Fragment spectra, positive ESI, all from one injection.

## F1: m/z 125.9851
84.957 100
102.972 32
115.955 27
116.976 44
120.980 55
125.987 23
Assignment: Reads as inorganic or metal-containing ion. Retention time: 8.7 min.

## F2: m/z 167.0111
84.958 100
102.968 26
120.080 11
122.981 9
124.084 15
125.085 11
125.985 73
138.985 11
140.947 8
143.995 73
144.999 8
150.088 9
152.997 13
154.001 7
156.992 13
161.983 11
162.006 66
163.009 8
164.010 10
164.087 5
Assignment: Reads as inorganic or metal-containing ion. A better scan would help confirm this. Retention time: 8.9 min.

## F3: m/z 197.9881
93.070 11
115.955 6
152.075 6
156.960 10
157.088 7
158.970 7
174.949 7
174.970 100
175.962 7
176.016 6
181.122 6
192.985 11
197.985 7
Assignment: Reads as inorganic or metal-containing ion. Retention time: 9.1 min.

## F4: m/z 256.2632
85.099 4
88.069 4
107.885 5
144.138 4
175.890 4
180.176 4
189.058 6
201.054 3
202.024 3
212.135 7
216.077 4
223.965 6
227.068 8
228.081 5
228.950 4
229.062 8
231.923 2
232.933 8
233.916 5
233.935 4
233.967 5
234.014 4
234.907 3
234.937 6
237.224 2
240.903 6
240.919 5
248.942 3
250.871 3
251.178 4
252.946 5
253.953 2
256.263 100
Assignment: Best ion formula, uncertain: C16H34NO+. A better scan would help confirm this. Retention time: 9.1 min.

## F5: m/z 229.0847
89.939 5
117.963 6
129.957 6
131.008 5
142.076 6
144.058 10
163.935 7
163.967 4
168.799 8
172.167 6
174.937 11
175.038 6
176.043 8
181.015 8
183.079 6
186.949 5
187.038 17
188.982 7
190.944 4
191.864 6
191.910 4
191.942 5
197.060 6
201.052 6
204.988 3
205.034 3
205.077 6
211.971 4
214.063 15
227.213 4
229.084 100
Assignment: Best ion formula, uncertain: C14H13O3+. Retention time: 9.2 min.

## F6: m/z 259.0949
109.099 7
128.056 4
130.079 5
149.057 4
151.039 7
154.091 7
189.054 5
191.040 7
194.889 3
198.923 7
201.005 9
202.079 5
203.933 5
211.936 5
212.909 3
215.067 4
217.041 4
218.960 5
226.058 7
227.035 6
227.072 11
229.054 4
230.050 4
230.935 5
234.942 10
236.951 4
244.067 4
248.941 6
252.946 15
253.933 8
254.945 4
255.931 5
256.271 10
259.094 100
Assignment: The ion is C15H15O4+. A better scan would help confirm this. Retention time: 9.2 min.

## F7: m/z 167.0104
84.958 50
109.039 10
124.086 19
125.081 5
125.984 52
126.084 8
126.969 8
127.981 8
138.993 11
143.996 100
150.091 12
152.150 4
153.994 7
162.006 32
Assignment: Probably not a sample metabolite as such: calcium adduct ion, CaC3H8N2O2Na+. Retention time: 9.4 min.

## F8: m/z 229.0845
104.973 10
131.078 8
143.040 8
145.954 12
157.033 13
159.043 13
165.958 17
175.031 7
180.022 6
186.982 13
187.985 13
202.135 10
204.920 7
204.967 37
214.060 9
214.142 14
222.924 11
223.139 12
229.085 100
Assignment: Best ion formula, uncertain: C14H13O3+. A better scan would help confirm this. Some main peaks are unassigned, so the spectrum may be mixed. Retention time: 9.8 min.

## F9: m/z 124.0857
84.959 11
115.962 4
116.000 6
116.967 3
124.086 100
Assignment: The ion is C6H10N3+. A better scan would help confirm this. Retention time: 9.8 min.

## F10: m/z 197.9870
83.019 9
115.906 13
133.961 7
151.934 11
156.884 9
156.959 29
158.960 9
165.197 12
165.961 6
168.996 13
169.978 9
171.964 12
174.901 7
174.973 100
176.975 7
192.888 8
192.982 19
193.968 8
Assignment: Reads as inorganic or metal-containing ion. Retention time: 9.9 min.

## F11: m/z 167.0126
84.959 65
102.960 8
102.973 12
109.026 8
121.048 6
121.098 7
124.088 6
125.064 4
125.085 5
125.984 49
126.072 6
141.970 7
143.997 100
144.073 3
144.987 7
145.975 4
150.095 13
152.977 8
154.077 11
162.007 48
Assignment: Probably not a sample metabolite as such: calcium adduct ion, CaC5H7N2O2+. A better scan would help confirm this. Retention time: 9.9 min.

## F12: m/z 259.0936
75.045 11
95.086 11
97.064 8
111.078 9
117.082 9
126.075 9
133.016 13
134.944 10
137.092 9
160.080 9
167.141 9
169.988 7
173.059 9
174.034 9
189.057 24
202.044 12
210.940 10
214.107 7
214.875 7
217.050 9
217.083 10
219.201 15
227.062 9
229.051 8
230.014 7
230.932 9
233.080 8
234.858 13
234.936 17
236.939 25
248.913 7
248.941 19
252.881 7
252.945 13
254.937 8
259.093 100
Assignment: Precursor loses C2H2O to 217.083. No confident formula. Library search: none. Retention time: 10.1 min.

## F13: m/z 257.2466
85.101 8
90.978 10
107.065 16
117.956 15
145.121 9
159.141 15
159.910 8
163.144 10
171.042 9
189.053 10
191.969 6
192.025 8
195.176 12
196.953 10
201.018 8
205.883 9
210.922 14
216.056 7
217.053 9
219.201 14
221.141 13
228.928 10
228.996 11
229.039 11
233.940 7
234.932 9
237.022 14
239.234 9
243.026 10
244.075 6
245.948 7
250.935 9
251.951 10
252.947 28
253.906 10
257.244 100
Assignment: Precursor loses H2O to 239.234. No confident formula. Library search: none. Retention time: 10.1 min.

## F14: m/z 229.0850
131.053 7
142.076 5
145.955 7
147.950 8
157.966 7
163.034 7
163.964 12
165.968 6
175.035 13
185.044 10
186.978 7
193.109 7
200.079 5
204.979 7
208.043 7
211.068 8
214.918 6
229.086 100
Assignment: The ion is C14H13O3+. A better scan would help confirm this. Retention time: 10.3 min.

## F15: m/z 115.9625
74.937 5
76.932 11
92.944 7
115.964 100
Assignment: Reads as inorganic or metal-containing ion. A better scan would help confirm this. Retention time: 11.0 min.

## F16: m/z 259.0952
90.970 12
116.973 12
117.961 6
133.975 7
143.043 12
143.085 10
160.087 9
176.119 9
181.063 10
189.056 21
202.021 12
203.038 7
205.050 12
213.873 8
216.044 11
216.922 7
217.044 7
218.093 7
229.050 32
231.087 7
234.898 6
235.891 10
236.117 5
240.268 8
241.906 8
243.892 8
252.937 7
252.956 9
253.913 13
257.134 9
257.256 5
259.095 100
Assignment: The ion is C15H15O4+. A better scan would help confirm this. Retention time: 11.0 min.

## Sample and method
Organism or sample type: Citrus sinensis
Acquired on: maXis 4G
Preparation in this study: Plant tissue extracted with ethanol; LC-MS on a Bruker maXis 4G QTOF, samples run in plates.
Hlb disease rating: 3
Health: Sick
Genotype: rootstock: Sour Orange
Strain: Parson Brown
Material: Leaf
Data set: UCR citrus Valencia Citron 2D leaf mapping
